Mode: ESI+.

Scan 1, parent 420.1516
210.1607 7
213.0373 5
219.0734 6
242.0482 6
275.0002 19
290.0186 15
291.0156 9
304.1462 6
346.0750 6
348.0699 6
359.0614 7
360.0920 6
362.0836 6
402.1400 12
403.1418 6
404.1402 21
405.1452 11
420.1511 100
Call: Ion formula probably C23H28Cl2NO2+. A better scan would help confirm this. It comes off at 4.9 min.

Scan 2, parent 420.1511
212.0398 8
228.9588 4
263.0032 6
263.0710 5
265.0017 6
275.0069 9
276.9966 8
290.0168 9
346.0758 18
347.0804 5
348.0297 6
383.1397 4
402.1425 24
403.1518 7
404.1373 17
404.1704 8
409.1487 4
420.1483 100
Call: Ion formula probably C23H28Cl2NO2+. A better scan would help confirm this. It comes off at 4.9 min.

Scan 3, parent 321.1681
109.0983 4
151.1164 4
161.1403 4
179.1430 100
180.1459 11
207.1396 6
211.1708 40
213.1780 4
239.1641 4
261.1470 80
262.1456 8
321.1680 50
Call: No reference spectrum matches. Candidate ion formulas, none certain: C18H25O5+ (score 0.15, explains 53%). Neutral losses: C2H4O2 to 261.1470. It comes off at 5.0 min.

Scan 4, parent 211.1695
81.0670 5
98.9779 6
116.9845 4
119.0914 5
135.1132 9
151.1119 12 C10H15O+ (C3H8O lost)
166.0777 8
179.1431 100 C12H19O+ (CH4O lost)
180.1447 10
199.0743 6
211.1702 11 C13H23O2+ (precursor)
Call: Likely formula C13H22O2 ([M+H]+, ion C13H23O2+). It comes off at 5.0 min.

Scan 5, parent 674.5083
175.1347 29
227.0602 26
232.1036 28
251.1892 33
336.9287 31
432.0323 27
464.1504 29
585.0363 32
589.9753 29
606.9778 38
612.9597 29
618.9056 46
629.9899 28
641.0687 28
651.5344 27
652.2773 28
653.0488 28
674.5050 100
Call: Ion formula probably C33H72NO12+. A better scan would help confirm this. Some main peaks are unassigned, so the spectrum may be mixed. It comes off at 5.1 min.

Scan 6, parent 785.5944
195.1359 4
357.2791 100 C24H37O2+
358.2832 28
375.2903 15 C24H39O3+
Call: Composition C48H81O8+; not identified further. A better scan would help confirm this. It comes off at 5.2 min.

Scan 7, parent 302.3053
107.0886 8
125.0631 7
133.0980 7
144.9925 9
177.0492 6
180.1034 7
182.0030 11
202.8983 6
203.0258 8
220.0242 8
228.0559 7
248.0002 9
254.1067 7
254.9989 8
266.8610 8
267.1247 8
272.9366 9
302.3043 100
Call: Ion formula probably C18H40NO2+. It comes off at 5.2 min.

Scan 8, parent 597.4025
141.0184 27 C6H5O4+
177.0367 8
201.1681 9
204.1838 9
243.2118 10 C18H27+
254.1732 8
255.1880 13
255.2093 17 C19H27+
257.2245 15 C19H29+
367.3373 100 C27H43+
368.3365 18
385.3473 41 C27H45O+
403.3553 10 C27H47O2+
405.1482 11
407.1503 10
423.1473 10
561.3832 16 C33H53O7+ (2 H2O lost)
594.1962 17
Call: Ion formula probably C33H57O9+. Likely class: Steroids and steroid derivatives. It comes off at 5.3 min.
Candidates for C33H56O9 [M+H]+, with the chance of each: CC(C)CCCC(C)C1CCC2C3C(O)CC4CC(OC5OC(C(=O)O)C(O)C(O)C5O)CCC4(C)C3CC(O)C12C (in silico) 11%; not listed 89%

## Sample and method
Sample origin: Homo sapiens
Instrument: impact
Study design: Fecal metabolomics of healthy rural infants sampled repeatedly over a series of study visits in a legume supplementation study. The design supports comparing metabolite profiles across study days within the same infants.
Sample: time: day 12; clinical group: healthy; extract: ethanol-water (9:1); method: C18 reverse phase, ESI positive, Maxis Impact HD; material: feces
Title: Malawi Legume Study
Accession: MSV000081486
